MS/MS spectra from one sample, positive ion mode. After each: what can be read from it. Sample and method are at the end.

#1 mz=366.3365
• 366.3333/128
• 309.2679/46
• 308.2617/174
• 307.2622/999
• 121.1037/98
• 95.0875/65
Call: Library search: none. Tentative formulas, best first: C23H44NO2+, score 0.41. Precursor loses C3H9N to 307.2622. It comes off at 449 s.

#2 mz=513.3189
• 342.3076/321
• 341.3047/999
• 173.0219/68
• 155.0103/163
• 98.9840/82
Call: Likely the lipid LPG 18:0 (C24H49O9P, [M+H]+). It comes off at 467 s.
Assigned peaks: 98.9840 H4O4P+; 155.0103 C3H8O5P+; 173.0219 C3H10O6P+; 341.3047 C21H41O3+

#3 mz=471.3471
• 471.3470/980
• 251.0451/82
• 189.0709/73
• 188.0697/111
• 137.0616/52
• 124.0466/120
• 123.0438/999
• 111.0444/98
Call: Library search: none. Formula: undetermined. Fragments with one fitting formula: 123.0438 C7H7O2+, 111.0444 C6H7O2+. It comes off at 501 s.

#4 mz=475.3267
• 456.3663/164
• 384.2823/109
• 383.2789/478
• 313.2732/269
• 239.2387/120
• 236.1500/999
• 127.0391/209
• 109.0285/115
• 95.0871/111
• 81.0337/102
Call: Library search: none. Formula: undetermined. Precursor loses C6H10O5 to 313.2732. Fragments with one fitting formula: 127.0391 C6H7O3+, 109.0285 C6H5O2+, 81.0337 C5H5O+. It comes off at 446 s.

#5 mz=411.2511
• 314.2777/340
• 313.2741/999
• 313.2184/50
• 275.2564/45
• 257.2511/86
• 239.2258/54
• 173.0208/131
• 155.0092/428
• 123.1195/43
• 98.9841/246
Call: Tentative composition C19H40O7P+. Another ion of the same compound would help confirm this. It comes off at 445 s.
Assigned peaks: 98.9841 H4O4P+; 173.0208 C3H10O6P+; 313.2741 C19H37O3+

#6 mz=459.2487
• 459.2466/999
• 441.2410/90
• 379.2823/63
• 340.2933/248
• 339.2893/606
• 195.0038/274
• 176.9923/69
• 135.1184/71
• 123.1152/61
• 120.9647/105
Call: The ion is C21H41NaO7P+. It comes off at 455 s.

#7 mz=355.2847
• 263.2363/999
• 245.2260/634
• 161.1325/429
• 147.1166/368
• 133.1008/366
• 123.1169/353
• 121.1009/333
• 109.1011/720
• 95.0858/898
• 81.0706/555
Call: C21H39O4+; most likely C21H38O4 as [M+H]+. No structure assigned. It comes off at 488 s.
Assigned peaks: 81.0706 C6H9+; 95.0858 C7H11+; 109.1011 C8H13+; 121.1009 C9H13+; 123.1169 C9H15+; 133.1008 C10H13+; 147.1166 C11H15+; 161.1325 C12H17+; 245.2260 C18H29+; 263.2363 C18H31O+

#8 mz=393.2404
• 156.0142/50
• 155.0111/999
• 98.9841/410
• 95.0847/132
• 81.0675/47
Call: The ion is C19H38O6P+. It comes off at 444 s.
Assigned peaks: 95.0847 C7H11+; 98.9841 H4O4P+; 155.0111 C3H8O5P+

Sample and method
Source given for the study: food metagenome
MS platform: maXis
Preparation in this study: Ethanol extraction of food samples; C18 reversed-phase UHPLC, Bruker maXis Impact QTOF, positive-mode data-dependent LC-MS/MS.
Run details: material: Grain_mixtures_zoo_foods_other_plant; method: C18 RP-UHPLC, positive mode LC-MS/MS, Bruker maXis Impact; food description: Dairy Cattle Feed (Modesto Milling Co); extract: ethanol
Dataset: GFOP - Food - Plate22 grain complex
Keywords: Global FoodOmics, GFOP, grain, complex, metabolome, microbiome
Repository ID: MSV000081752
